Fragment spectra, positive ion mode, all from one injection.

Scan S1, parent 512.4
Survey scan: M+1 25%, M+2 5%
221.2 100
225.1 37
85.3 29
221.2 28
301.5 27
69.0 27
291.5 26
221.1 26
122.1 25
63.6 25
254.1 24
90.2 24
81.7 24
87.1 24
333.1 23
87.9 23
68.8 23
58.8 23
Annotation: Ion formula probably C26H58NO8+. This scan alone may not settle the call. Retention time: 28.1 min. Collision energy 30.

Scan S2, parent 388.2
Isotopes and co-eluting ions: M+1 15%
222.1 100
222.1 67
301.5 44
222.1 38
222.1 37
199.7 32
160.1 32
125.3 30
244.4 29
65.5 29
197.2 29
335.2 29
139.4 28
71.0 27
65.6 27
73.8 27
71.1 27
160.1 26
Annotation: Ion formula probably C22H30NO5+. This scan alone may not settle the call. Retention time: 28.1 min. Collision energy 30.

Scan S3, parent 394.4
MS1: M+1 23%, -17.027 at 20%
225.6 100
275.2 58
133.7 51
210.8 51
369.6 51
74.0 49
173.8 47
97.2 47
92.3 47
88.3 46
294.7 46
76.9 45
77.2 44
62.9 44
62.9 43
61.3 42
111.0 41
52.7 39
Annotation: The ion is C21H48NO5+. This scan alone may not settle the call. Retention time: 28.1 min. Collision energy 30.

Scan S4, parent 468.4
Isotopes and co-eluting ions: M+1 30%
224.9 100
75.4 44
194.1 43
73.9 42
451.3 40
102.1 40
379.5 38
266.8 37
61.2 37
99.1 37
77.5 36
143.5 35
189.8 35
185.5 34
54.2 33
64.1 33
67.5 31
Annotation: Ion formula probably C24H54NO7+. This scan alone may not settle the call. Retention time: 28.1 min. Collision energy 30.

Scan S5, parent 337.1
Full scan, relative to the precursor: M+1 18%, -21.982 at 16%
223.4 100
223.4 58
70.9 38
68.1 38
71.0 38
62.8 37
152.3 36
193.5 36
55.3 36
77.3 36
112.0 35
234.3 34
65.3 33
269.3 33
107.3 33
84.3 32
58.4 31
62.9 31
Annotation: The ion is C18H18NaO5+. Another ion of the same compound would help confirm this. Retention time: 28.1 min. Collision energy 30.

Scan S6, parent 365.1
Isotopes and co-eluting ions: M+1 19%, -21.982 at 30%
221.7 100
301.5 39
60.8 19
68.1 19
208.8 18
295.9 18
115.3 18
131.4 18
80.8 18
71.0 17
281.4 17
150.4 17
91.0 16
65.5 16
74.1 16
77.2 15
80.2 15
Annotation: Ion formula probably C20H22NaO5+. Another ion of the same compound would help confirm this. Retention time: 28.1 min. Collision energy 30.

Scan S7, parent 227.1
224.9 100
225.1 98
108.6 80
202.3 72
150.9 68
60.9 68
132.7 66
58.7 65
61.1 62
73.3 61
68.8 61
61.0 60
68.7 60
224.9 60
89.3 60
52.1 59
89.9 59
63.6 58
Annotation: Ion formula probably C12H12NaO3+. Another ion of the same compound would help confirm this. The spectrum may be mixed. Retention time: 28.1 min. Collision energy 30.

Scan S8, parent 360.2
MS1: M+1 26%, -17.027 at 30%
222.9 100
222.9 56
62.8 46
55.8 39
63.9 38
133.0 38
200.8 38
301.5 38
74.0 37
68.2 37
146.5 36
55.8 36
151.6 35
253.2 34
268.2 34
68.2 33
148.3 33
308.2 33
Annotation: Ion formula probably C20H26NO5+. This scan alone may not settle the call. Retention time: 28.1 min. Collision energy 30.

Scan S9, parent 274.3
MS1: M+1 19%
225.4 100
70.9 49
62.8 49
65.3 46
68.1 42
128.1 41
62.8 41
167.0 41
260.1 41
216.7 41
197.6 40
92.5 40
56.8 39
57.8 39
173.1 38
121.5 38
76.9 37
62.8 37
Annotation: The ion is C16H36NO2+. This scan alone may not settle the call. Retention time: 28.1 min. Collision energy 30.

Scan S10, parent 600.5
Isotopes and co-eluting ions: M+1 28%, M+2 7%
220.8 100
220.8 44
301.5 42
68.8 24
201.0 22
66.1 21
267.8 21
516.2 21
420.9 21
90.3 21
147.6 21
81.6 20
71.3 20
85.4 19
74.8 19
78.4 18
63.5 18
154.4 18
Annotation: The ion is C30H66NO10+. This scan alone may not settle the call. Retention time: 28.1 min. Collision energy 30.

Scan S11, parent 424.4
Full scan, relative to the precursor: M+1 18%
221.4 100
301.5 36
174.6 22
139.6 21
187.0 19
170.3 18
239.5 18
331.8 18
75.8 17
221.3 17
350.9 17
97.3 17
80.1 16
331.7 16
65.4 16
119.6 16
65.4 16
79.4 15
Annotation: The ion is C22H50NO6+. This scan alone may not settle the call. Retention time: 28.1 min. Collision energy 30.

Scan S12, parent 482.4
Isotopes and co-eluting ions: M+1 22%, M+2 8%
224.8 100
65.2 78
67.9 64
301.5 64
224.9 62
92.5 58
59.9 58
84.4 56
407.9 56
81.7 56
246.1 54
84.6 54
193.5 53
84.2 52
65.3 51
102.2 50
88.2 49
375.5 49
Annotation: The ion is C25H56NO7+. This scan alone may not settle the call. Retention time: 28.1 min. Collision energy 30.

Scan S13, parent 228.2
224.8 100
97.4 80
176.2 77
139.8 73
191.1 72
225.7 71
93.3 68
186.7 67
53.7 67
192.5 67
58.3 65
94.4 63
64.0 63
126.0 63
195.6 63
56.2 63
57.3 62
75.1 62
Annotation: The ion is C13H26NO2+. This scan alone may not settle the call. The spectrum may be mixed. Retention time: 28.1 min. Collision energy 30.

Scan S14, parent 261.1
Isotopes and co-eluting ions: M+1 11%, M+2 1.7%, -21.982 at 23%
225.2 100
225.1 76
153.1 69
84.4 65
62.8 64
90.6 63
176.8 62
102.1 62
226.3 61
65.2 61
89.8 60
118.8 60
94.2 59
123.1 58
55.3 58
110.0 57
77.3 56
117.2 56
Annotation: Ion formula probably C13H18NaO4+. Another ion of the same compound would help confirm this. Retention time: 28.1 min. Collision energy 30.

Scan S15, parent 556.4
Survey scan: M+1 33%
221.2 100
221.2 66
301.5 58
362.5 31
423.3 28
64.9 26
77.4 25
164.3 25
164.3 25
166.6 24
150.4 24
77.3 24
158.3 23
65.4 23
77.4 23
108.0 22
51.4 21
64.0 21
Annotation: The ion is C28H62NO9+. This scan alone may not settle the call. Retention time: 28.2 min. Collision energy 30.

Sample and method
Instrument: Thermo Q Exactive HF-X Orbitrap
Preparation in this study: Plasma fractionated by FPLC (Superose 6); lipids extracted with MTBE/methanol/water with SPLASH internal standard; reversed-phase C30 LC-MS, Q Exactive HF-X, polarity switching, 200-1400 m/z.
Method: reversed phase C30, polarity switching
Run type: pooled QC
Sample metadata: chromatography: Reversed phase; Thermo Accucore C30 (150 x 2.1 mm, 2.6 µm); material: Blood (plasma); sec fraction: QC Pool
Data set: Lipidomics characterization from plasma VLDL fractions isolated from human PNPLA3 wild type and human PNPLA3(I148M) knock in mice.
